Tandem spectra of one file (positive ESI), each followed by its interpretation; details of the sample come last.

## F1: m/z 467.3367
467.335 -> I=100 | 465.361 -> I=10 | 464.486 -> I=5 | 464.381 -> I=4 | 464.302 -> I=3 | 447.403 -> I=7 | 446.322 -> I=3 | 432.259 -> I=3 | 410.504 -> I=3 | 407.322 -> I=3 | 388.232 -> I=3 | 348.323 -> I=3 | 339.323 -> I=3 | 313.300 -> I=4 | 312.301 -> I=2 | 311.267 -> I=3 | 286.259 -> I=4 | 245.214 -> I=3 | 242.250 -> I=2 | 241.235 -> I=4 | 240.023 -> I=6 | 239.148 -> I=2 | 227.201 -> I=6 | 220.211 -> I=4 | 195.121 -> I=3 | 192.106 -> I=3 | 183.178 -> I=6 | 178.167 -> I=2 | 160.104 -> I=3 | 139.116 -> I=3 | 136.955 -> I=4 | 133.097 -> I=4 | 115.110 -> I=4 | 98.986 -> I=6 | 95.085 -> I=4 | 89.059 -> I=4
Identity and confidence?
Tentative composition C27H47O6+. This scan alone may not settle the call. Observed at 510 s.

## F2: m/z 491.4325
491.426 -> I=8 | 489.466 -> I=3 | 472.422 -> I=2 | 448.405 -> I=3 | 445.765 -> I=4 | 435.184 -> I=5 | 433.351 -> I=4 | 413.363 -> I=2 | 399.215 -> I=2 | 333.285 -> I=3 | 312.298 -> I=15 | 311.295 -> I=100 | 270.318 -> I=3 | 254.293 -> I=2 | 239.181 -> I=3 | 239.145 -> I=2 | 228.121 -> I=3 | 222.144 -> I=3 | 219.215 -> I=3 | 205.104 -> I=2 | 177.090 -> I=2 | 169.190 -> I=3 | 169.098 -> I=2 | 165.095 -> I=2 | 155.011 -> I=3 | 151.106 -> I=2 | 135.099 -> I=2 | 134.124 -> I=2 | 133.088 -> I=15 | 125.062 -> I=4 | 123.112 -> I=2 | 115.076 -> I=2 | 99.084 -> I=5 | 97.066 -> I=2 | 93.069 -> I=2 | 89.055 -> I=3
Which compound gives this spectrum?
Composition C28H59O6+; not identified further. This scan alone may not settle the call. Some main peaks are unassigned, so the spectrum may be mixed. Observed at 510 s.

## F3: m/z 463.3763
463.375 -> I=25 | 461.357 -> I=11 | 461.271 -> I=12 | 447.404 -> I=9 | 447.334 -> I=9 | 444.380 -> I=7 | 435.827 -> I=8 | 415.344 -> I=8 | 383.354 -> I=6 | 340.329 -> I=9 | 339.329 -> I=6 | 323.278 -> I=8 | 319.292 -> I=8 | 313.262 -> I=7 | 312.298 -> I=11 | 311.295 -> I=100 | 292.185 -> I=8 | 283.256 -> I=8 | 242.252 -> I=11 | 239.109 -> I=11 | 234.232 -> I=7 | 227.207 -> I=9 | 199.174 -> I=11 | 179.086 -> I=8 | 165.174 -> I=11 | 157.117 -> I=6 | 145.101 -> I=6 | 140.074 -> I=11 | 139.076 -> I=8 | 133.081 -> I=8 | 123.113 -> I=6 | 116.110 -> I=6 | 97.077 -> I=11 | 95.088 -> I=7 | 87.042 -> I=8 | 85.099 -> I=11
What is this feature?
Composition C29H51O4+; not identified further. This scan alone may not settle the call. Observed at 510 s.

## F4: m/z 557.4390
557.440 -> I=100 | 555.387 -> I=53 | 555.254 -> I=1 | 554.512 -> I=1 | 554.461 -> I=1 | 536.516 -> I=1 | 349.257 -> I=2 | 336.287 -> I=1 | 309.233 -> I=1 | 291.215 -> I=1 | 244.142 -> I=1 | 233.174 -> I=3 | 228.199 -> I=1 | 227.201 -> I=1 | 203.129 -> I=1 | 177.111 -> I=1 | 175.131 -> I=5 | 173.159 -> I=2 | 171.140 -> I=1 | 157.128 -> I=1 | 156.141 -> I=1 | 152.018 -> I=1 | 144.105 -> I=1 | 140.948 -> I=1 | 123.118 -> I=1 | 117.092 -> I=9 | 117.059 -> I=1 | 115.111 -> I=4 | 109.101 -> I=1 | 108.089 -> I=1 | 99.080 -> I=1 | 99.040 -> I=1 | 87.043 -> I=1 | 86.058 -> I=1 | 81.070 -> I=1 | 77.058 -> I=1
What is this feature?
Tentative composition C30H62NaO7+. Another ion of the same compound would help confirm this. Observed at 511 s.

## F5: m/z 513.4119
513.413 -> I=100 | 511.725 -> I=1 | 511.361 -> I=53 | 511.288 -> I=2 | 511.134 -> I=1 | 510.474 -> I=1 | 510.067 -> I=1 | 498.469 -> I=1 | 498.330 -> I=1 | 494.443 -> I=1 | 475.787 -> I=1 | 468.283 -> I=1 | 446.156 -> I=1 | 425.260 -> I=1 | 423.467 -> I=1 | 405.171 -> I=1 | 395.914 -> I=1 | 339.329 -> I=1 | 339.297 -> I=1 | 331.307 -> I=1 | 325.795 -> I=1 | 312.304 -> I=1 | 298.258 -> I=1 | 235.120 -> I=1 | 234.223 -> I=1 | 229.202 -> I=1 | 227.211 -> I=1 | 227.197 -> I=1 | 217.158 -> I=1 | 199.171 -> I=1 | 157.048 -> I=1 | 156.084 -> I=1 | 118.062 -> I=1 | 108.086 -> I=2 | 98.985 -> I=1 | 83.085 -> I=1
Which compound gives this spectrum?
Tentative composition C28H58NaO6+. Another ion of the same compound would help confirm this. Observed at 511 s.

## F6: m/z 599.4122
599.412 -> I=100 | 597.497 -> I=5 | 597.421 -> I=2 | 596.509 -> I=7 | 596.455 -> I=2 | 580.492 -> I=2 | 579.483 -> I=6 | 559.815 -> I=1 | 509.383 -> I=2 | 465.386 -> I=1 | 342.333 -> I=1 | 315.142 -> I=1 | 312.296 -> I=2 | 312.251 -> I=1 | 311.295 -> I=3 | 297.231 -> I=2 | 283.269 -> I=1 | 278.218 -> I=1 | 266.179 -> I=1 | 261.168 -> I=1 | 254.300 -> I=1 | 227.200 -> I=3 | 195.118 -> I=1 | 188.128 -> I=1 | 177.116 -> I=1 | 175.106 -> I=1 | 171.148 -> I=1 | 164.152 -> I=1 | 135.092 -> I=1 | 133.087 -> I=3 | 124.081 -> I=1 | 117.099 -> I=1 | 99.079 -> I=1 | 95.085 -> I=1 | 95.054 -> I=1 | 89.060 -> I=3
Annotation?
Tentative composition C33H59O9+. This scan alone may not settle the call. Observed at 511 s.

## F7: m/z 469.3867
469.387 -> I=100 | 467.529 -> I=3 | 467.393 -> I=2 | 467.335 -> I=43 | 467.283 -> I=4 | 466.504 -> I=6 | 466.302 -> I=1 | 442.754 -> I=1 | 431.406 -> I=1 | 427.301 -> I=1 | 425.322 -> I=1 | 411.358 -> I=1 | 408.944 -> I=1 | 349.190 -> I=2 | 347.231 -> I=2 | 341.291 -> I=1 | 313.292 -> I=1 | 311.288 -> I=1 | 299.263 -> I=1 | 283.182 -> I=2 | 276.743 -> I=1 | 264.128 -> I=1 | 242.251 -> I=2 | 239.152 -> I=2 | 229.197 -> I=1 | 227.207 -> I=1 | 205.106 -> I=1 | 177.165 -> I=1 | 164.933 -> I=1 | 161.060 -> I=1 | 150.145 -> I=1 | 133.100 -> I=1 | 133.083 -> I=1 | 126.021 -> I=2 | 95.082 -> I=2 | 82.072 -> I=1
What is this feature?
Tentative composition C26H54NaO5+. Another ion of the same compound would help confirm this. Observed at 512 s.

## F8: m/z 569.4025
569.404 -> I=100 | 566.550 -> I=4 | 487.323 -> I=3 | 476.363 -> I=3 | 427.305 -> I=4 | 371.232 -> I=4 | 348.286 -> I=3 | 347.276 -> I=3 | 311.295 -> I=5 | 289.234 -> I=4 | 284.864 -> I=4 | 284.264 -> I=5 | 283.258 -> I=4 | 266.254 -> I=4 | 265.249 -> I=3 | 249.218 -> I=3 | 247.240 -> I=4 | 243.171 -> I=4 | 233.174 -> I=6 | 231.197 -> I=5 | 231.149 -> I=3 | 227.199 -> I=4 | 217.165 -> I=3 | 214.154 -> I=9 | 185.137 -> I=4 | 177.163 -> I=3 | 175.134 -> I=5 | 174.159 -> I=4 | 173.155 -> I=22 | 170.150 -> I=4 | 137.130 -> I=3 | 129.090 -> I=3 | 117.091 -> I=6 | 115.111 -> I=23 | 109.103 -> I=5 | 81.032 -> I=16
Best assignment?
Tentative composition C30H58NaO8+. This scan alone may not settle the call. Observed at 512 s.

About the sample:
Species: Homo sapiens
MS platform: maXis
Study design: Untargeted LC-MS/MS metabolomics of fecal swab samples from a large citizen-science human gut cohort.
Clinical group: unhealthy (not otherwise specified)
Material: feces
Extract: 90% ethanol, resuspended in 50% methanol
Data set: AmericanGut3K dataset
